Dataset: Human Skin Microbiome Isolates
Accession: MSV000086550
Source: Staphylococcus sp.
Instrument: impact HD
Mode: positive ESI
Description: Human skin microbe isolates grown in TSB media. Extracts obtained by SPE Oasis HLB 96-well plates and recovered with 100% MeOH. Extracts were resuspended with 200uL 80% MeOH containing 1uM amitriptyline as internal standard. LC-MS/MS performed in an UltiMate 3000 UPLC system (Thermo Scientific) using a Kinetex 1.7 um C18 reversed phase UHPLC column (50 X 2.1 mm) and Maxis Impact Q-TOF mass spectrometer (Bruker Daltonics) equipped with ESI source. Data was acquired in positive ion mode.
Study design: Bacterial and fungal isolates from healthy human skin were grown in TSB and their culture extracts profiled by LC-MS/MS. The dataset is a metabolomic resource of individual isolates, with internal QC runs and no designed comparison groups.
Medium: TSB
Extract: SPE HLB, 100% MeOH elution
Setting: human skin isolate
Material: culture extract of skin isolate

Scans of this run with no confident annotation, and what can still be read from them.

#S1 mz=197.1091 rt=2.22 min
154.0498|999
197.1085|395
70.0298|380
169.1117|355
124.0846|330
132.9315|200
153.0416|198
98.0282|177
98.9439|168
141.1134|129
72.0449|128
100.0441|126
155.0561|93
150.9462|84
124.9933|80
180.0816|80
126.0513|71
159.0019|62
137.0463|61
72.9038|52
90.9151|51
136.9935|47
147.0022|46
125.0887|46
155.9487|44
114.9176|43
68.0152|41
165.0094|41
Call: Not annotated.

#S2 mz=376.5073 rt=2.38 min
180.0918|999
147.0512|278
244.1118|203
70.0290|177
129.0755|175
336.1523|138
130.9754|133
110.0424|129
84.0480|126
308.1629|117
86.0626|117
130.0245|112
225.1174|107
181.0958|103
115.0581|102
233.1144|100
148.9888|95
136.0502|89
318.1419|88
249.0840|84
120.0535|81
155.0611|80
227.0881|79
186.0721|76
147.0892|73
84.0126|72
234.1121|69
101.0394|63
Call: Reads as inorganic or metal-containing ion. A better scan would help confirm this. Confidence 0.78.

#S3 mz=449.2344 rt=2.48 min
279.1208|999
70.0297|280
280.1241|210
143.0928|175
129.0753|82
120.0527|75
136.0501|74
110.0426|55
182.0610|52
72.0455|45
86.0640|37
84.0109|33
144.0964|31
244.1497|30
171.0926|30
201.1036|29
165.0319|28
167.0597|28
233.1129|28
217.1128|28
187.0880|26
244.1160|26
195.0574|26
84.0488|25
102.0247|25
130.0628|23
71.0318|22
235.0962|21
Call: Fragments with one fitting formula: 143.0928 C5H11N4O+, 136.0501 C6H6N3O+.

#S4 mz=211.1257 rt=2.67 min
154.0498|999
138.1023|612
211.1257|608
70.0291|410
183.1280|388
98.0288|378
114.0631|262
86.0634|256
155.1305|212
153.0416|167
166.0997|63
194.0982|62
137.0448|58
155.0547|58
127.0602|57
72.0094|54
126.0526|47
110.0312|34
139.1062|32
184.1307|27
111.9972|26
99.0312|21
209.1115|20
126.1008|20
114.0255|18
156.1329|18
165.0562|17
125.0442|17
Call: Unknown.

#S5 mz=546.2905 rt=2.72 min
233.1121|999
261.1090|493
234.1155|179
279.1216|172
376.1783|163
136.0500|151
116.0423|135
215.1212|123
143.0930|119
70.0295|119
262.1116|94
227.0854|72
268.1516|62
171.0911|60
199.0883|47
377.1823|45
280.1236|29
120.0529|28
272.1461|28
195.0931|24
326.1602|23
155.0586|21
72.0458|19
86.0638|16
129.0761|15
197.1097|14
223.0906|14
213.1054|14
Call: Fragments with one fitting formula: 171.0911 C11H11N2+, 143.0930 C5H11N4O+, 136.0500 C6H6N3O+.

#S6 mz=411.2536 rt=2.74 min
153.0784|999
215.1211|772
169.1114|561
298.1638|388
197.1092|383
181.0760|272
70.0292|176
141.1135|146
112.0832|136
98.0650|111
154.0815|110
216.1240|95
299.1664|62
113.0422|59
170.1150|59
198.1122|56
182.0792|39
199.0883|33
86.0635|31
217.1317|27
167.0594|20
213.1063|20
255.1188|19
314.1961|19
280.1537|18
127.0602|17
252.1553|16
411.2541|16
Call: Fragments with one fitting formula: 141.1135 C6H13N4+, 70.0292 C3H4NO+.

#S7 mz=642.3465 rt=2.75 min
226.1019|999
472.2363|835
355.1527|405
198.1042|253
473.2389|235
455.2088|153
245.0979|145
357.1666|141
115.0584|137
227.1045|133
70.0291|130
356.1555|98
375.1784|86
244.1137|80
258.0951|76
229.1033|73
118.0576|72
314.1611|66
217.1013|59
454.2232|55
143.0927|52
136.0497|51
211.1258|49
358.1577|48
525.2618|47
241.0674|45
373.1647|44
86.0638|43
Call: Fragments with one fitting formula: 143.0927 C5H11N4O+, 70.0291 C3H4NO+.

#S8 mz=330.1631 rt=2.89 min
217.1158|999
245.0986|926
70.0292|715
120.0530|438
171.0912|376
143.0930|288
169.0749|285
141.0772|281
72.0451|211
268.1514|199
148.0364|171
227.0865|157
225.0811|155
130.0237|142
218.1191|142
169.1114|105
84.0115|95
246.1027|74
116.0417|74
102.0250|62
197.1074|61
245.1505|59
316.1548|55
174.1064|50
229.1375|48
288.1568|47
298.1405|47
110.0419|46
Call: Fragments with one fitting formula: 171.0912 C11H11N2+, 141.0772 C5H9N4O+, 70.0292 C3H4NO+.

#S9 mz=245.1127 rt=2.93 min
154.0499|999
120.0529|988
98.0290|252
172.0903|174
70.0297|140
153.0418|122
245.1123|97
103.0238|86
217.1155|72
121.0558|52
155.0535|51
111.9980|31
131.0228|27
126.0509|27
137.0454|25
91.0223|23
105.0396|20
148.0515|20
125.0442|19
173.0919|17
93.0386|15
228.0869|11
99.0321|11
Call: Losses from the precursor: C3H9NO2 to 154.0499. Fragments with one fitting formula: 154.0499 C7H8NO3+.

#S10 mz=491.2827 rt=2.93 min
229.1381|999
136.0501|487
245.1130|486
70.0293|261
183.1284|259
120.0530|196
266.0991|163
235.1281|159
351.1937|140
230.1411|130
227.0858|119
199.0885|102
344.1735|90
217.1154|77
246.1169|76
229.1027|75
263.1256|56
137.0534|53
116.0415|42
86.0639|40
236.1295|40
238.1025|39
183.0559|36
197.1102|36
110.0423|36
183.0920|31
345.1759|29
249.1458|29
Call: Fragments with one fitting formula: 136.0501 C6H6N3O+, 70.0293 C3H4NO+.

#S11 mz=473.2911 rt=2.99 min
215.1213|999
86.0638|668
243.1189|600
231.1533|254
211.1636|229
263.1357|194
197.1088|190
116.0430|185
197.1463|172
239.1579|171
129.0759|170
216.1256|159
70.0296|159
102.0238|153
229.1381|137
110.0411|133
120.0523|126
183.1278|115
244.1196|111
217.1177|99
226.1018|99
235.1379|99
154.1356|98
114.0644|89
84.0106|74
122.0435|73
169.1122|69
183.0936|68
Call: No annotation.

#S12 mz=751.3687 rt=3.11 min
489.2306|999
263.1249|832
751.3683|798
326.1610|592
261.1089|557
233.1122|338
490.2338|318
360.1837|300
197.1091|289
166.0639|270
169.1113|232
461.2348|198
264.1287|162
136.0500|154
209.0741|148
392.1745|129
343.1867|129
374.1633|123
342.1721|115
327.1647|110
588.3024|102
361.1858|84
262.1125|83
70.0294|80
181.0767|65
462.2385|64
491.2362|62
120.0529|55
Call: Best ion formula, uncertain: C38H51N6O10+. The call may need more than this one scan. Confidence 0.64.
Structure candidates for C38H50N6O10 [M+H]+, most likely first: CC(C)C(NC(=O)C1CCCN1C(=O)C(N)Cc1ccc(O)cc1)C(=O)NC(CCC(=O)O)C(=O)N1CCCC1C(=O)NC(Cc1ccccc1)C(=O)O: 0.42; other: 0.58

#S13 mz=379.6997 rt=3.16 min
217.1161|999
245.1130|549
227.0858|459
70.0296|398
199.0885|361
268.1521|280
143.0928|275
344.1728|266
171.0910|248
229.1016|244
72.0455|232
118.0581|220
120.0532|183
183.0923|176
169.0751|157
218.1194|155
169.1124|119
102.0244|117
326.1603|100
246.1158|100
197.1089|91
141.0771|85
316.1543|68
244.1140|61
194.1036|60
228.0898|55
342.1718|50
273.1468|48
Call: Fragments with one fitting formula: 143.0928 C5H11N4O+, 141.0771 C5H9N4O+.

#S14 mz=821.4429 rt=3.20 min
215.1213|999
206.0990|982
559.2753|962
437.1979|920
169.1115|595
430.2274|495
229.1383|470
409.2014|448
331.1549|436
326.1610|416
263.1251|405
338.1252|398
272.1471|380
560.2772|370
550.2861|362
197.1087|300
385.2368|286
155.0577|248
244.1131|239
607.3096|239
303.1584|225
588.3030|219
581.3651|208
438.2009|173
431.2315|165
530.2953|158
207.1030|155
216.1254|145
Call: Unknown.

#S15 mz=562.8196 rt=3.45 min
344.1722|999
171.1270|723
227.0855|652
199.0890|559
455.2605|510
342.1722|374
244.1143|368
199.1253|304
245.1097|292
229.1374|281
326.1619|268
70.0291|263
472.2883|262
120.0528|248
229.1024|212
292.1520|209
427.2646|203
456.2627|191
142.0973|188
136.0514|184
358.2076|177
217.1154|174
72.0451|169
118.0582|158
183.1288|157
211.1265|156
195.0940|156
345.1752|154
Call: Fragments with one fitting formula: 142.0973 C6H12N3O+, 70.0291 C3H4NO+.

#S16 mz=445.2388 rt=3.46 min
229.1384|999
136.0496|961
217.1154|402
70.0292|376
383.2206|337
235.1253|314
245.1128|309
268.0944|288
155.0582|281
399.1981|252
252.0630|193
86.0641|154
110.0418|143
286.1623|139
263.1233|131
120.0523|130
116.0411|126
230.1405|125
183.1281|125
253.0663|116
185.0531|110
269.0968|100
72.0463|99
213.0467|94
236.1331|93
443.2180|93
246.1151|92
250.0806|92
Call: Likely magnesium adduct ion: MgC17H38N2O8Na+. Confidence 0.53.

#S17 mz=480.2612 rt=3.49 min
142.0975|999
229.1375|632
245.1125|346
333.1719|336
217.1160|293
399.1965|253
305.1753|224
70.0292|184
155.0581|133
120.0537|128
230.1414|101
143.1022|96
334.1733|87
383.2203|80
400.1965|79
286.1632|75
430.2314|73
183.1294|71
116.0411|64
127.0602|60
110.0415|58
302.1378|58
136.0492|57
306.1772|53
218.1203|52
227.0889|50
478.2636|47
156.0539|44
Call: Fragments with one fitting formula: 142.0975 C6H12N3O+, 70.0292 C3H4NO+.

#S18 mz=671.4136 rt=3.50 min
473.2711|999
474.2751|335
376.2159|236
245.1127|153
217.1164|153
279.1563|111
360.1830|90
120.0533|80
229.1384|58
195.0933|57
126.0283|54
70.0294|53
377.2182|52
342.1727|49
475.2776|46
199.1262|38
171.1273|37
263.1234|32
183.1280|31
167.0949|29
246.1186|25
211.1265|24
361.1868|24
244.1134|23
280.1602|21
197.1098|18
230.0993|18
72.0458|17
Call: Best ion formula, uncertain: C35H55N6O7+. The call may need more than this one scan. Confidence 0.54.

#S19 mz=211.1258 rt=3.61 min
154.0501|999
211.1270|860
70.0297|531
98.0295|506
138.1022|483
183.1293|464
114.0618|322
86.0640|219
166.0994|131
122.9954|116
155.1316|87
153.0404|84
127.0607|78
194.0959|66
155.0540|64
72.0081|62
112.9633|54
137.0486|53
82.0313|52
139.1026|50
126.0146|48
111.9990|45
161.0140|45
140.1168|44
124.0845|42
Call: No annotation.
